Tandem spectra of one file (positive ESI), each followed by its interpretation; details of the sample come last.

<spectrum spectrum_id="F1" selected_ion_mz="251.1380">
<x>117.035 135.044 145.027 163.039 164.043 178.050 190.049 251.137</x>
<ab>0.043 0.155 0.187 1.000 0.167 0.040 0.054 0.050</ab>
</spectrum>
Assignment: [M+H]+ of C13H18N2O3, probably Caffeoyl putrescin, NCCCCNC(=O)C=Cc1ccc(O)c(O)c1. Class: Cinnamic acids and derivatives. Confidence 0.86. Observed at 33 s.
Peak assignments: 251.137 C13H19N2O3+ (precursor) | 178.050 C9H8NO3+ from *NC(=O)C=Cc1ccc(O)c(O)c1 | 163.039 C9H7O3+ caffeoyl acylium | 135.044 C8H7O2+ from *C=Cc1ccc(O)c(O)c1
Candidates for C13H18N2O3 [M+H]+, with the chance of each: Caffeoyl putrescin, NCCCCNC(=O)C=Cc1ccc(O)c(O)c1: 0.86 | something else: 0.14

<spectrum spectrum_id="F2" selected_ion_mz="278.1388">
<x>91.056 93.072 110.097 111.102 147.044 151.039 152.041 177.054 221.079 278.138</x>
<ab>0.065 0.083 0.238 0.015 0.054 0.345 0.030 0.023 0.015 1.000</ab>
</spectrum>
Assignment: [M+H]+ of C15H19NO4; best candidate, uncertain: Convolidine, COc1cc(C(=O)OC2CC3CCC(C2)N3)ccc1O. Class: Benzene and substituted derivatives. Confidence 0.59. Observed at 133 s.
Peak assignments: 278.138 C15H20NO4+ (precursor) | 177.054 C10H9O3+ | 151.039 C8H7O3+ | 147.044 C9H7O2+ | 110.097 C7H12N+
Candidates for C15H19NO4 [M+H]+, with the chance of each: Convolidine, COc1cc(C(=O)OC2CC3CCC(C2)N3)ccc1O: 0.59 | something else: 0.41

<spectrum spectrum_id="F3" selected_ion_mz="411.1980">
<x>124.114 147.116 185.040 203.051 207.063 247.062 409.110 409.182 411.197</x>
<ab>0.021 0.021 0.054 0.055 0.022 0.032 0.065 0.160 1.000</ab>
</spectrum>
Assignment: Tentative composition C19H32NaO8+. This scan alone may not settle the call. Observed at 139 s.

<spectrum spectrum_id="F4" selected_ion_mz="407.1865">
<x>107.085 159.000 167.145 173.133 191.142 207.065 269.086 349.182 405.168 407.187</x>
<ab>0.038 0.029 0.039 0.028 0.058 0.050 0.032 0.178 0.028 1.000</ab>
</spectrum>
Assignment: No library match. No formula scored well. Small ions: 173.133 C13H17+, 107.085 C8H11+. Observed at 140 s.

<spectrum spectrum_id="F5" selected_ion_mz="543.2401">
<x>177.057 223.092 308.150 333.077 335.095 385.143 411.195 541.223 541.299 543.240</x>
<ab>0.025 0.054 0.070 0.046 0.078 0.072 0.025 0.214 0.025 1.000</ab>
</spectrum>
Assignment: Composition C24H40NaO12+; not identified further. This scan alone may not settle the call. Observed at 142 s.

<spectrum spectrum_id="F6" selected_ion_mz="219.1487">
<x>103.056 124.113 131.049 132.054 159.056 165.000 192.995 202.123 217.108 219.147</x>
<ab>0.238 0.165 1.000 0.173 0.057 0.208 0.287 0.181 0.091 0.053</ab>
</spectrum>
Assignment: Tentative composition C13H19N2O+. The call may need more than this one scan. Confidence 0.80. Observed at 146 s.
Peak assignments: 202.123 C13H16NO+ | 131.049 C9H7O+
Candidates for C13H18N2O [M+H]+, with the chance of each: Cinnamoyl putrescin, NCCCCNC(=O)C=Cc1ccccc1: 0.12 | something else: 0.88

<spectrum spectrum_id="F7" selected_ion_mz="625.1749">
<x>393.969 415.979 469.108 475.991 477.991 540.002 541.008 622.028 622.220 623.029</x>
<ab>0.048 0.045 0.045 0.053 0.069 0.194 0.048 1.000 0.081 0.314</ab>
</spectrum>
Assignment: Composition C28H33O16+; not identified further. Much of the strong signal is not assigned to this ion. Observed at 151 s.

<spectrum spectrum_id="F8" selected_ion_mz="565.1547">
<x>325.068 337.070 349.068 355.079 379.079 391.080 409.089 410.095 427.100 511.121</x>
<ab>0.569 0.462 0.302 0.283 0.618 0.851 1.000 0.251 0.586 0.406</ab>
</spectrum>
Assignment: Composition C26H29O14+; not identified further. This scan alone may not settle the call. Much of the strong signal is not assigned to this ion. Observed at 151 s.

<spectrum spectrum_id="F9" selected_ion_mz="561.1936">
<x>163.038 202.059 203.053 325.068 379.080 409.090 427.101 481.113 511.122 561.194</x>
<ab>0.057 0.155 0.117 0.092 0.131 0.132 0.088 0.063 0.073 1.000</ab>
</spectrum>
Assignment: [M+Na]+ of C26H34O12; a weak lead is COc1cc(C(OC2OC(CO)C(O)C(O)C2O)C(CO)Oc2ccc(C=CCO)cc2OC)ccc1O or something close to it. Confidence 0.51. Observed at 155 s.
Peak assignments: 561.194 C26H34NaO12+ (precursor) | 427.101 C20H20NaO9+ | 325.068 C16H14NaO6+ | 203.053 C6H12NaO6+ | 202.059 C10H11NaO3+• | 163.038 C9H7O3+

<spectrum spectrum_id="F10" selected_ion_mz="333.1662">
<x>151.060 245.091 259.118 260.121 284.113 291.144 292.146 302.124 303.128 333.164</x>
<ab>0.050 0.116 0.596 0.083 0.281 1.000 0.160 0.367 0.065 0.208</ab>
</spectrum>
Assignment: Ion C15H21N6O3+, likely [M+H]+ of C15H20N6O3; structure open. Confidence 0.71. Observed at 162 s.
Peak assignments: 333.164 C15H21N6O3+ (precursor) | 302.124 C14H16N5O3+ | 291.144 C14H19N4O3+ | 284.113 C14H14N5O2+ | 259.118 C13H15N4O2+

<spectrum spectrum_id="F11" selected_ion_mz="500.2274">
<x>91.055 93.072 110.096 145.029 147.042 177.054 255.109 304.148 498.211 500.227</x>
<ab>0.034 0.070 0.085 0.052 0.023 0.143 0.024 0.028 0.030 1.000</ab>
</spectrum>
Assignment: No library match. No formula scored well. Small ions: 110.096 C7H12N+, 91.055 C7H7+. Commonly read as 91.055 (benzyl or tropylium), though other structures fit. Observed at 163 s.

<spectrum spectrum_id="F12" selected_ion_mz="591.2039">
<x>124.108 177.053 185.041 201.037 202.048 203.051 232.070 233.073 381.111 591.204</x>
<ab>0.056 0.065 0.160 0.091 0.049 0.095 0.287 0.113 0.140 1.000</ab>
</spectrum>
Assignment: Ion C27H36NaO13+, likely [M+Na]+ of C27H36O13; structure open. Confidence 0.91. Observed at 166 s.
Peak assignments: 591.204 C27H36NaO13+ (precursor) | 232.070 C11H13NaO4+• | 202.048 C8H10O6+• | 201.037 C6H10NaO6+ | 177.053 C8H10NaO3+
Candidates for C27H36O13 [M+Na]+, with the chance of each: Guaiacylglycerol beta-sinapyl ether 7-O-glucoside, COc1cc(C(OC2OC(CO)C(O)C(O)C2O)C(CO)Oc2c(OC)cc(C=CCO)cc2OC)ccc1O: 0.11 | COc1cc(C(O)C(COC2OC(CO)C(O)C(O)C2O)Oc2c(OC)cc(C=CCO)cc2OC)ccc1O: 0.07 | Citrusin B, COc1cc(C(O)C(CO)Oc2c(OC)cc(C=CCO)cc2OC)ccc1OC1OC(CO)C(O)C(O)C1O: 0.06 | something else: 0.76

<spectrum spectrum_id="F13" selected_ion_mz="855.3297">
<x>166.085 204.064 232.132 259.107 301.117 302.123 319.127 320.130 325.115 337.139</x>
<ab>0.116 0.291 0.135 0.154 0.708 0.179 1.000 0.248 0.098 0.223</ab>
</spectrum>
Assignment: Ion C41H51N4O16+, likely [M+H]+ of C41H50N4O16; structure open. Confidence 0.75. Observed at 167 s.
Peak assignments: 337.139 C16H21N2O6+ | 325.115 C13H17N4O6+ | 301.117 C16H17N2O4+ | 259.107 C14H15N2O3+ | 166.085 C7H10N4O+•

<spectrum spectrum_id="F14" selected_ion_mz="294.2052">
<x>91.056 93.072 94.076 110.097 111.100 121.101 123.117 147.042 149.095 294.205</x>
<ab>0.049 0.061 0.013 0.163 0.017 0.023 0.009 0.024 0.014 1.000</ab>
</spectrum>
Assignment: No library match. No formula scored well. Small ions: 123.117 C9H15+, 121.101 C9H13+, 110.097 C7H12N+. Observed at 173 s.

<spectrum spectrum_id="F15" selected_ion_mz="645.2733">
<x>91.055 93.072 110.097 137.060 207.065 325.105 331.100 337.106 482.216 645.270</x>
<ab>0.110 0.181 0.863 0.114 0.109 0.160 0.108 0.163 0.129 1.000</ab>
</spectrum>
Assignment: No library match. No formula scored well. Small ions: 110.097 C7H12N+, 91.055 C7H7+. Observed at 180 s.

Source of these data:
Organism or sample type: Capsicum annuum
Mass spectrometer: maXis
This injection: method: maXis QTOF, C18, positive mode; material: stem
Dataset: 3D Nightshade MaXis
Repository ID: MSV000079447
